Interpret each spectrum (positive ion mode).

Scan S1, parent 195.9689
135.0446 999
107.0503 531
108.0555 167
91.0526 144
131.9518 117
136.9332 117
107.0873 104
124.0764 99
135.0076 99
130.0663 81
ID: Mass differences fit CH2O2 + H2O to 131.9518. RT 85 s.

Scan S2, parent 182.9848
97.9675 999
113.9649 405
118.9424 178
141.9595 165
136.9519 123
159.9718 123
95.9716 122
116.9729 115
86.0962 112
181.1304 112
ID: Reads as inorganic or metal-containing ion. RT 85 s.

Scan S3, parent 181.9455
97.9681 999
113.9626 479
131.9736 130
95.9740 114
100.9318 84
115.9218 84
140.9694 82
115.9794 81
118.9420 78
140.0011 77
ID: Reads as inorganic or metal-containing ion. RT 86 s.

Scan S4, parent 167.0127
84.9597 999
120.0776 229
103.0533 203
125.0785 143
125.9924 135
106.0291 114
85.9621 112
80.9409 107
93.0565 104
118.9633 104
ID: Reads as inorganic or metal-containing ion. A better scan would help confirm this. RT 118 s.

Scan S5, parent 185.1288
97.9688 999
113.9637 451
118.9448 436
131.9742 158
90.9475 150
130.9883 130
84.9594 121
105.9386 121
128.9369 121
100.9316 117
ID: Best ion formula, uncertain: C9H17N2O2+. Some main peaks are unassigned, so the spectrum may be mixed. RT 123 s.

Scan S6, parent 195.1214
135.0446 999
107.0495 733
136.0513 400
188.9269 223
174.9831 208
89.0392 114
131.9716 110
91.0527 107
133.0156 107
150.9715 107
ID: Best ion formula, uncertain: C11H16NO2+. What was isolated is the M+1 isotope of that ion. RT 128 s.

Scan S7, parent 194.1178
135.0443 999 C8H7O2+ (loss of C3H9N)
107.0487 752 C7H7O+ (loss of C4H9NO)
108.0530 117
136.0459 43
128.9486 31
91.0523 26
194.1208 25
115.9499 22
188.9175 19
95.0476 18
ID: The ion is C11H16NO2+. A better scan would help confirm this. RT 133 s.

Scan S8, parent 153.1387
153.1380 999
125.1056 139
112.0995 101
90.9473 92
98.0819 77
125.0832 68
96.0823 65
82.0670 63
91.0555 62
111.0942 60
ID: The ion is C9H17N2+. RT 137 s.

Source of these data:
Mass spectrometer: maXis
Study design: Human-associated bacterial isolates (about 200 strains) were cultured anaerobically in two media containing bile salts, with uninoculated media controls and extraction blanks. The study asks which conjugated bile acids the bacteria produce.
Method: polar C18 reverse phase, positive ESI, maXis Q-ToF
Run type: blank
Title: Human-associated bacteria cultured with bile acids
